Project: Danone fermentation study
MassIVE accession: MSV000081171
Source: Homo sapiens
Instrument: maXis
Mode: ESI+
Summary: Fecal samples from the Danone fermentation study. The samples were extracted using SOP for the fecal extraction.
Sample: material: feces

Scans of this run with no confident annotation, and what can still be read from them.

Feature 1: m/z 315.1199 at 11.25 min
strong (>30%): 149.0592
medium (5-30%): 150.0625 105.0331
Formula: undetermined. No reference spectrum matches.

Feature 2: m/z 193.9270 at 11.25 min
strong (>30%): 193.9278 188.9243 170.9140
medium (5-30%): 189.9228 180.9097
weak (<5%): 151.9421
Likely inorganic or metal-containing ion. Estimated probability 0.80.

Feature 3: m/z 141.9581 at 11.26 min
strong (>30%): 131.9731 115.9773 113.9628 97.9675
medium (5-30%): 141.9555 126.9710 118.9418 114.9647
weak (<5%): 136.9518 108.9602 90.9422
Likely inorganic or metal-containing ion. Estimated probability 0.80.

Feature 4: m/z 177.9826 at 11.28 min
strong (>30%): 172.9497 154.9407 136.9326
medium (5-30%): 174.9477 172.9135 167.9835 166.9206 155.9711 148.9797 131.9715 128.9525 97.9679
Likely inorganic or metal-containing ion. Estimated probability 0.80.

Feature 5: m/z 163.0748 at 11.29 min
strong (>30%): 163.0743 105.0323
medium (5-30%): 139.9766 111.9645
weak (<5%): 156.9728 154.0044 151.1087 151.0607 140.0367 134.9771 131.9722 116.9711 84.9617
Ion formula C10H11O2+; adduct and structure open. This scan alone may not settle the call.

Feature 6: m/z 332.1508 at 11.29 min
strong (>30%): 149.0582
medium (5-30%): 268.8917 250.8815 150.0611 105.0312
Ion formula C18H22NO5+; adduct and structure open. This scan alone may not settle the call. Some main peaks are unassigned, so the spectrum may be mixed.

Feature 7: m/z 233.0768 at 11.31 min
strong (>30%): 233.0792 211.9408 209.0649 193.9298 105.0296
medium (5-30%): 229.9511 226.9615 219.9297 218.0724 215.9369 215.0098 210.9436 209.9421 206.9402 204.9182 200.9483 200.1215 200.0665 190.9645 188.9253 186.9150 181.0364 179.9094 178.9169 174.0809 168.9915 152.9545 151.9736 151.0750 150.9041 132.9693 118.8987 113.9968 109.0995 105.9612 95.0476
Tentative composition C11H14NaO4+. Another ion of the same compound would help confirm this. Some main peaks are unassigned, so the spectrum may be mixed.

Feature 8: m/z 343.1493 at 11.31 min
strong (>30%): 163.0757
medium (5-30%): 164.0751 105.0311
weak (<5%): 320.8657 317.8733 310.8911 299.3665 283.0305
Tentative composition C19H23N2O2S+. This scan alone may not settle the call. Estimated probability 0.72.
Peak formulas, by exact mass: 163.0757 C10H11O2+

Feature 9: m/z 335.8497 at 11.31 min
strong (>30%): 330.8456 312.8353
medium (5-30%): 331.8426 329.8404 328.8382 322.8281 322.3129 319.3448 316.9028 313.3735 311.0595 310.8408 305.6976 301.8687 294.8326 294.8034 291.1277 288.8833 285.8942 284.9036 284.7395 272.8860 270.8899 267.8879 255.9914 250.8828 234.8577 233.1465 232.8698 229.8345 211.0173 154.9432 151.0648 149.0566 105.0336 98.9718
Likely inorganic or metal-containing ion. Estimated probability 0.65.

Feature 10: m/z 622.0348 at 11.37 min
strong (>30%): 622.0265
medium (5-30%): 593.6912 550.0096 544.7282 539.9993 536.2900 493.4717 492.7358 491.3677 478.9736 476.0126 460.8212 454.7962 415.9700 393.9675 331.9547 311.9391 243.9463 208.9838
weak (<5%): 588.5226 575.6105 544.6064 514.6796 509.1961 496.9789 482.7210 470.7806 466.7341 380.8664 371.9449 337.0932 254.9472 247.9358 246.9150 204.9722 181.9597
Likely inorganic or metal-containing ion. Estimated probability 0.65.

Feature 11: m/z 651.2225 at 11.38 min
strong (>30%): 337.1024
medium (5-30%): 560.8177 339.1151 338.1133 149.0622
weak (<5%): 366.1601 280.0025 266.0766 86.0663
Tentative composition C36H36NaO10+. This scan alone may not settle the call. Estimated probability 0.77.

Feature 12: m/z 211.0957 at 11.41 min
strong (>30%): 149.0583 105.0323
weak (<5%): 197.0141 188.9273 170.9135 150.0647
Ion formula C11H15O4+; adduct and structure open. This scan alone may not settle the call.

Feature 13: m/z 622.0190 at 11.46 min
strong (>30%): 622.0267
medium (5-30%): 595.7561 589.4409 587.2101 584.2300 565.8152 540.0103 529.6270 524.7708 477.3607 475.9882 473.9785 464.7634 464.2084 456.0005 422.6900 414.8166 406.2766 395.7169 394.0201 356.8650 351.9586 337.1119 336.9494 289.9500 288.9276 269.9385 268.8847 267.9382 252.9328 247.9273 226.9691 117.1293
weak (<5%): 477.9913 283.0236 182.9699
Likely inorganic or metal-containing ion. Estimated probability 0.65.

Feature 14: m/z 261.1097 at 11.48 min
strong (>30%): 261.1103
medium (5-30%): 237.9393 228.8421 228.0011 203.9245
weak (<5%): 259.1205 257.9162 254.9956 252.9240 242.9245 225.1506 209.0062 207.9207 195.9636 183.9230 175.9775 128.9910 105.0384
Tentative composition C13H18NaO4+. Another ion of the same compound would help confirm this.

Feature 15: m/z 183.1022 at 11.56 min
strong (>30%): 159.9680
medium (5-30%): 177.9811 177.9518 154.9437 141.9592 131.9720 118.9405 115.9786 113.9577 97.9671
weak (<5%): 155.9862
Likely inorganic or metal-containing ion. Estimated probability 0.80.

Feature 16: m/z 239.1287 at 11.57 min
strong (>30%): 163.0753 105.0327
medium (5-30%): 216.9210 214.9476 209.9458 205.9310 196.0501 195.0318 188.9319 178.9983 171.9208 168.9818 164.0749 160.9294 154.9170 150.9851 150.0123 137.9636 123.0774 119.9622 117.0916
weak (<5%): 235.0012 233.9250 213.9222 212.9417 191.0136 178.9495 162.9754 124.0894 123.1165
Tentative composition C13H19O4+. Estimated probability 0.57.
Peak formulas, by exact mass: 105.0327 C7H5O+ | 117.0916 C6H13O2+ | 123.1165 C9H15+ | 163.0753 C10H11O2+ loss of C3H8O2
Possible structures for C13H18O4 [M+H]+ (probability): 10% 1-(2-hydroxypropoxy)propan-2-yl benzoate, CC(O)COCC(C)OC(=O)c1ccccc1 | 4% 1-(1-hydroxypropan-2-yloxy)propan-2-yl benzoate, CC(CO)OCC(C)OC(=O)c1ccccc1 | 86% something else
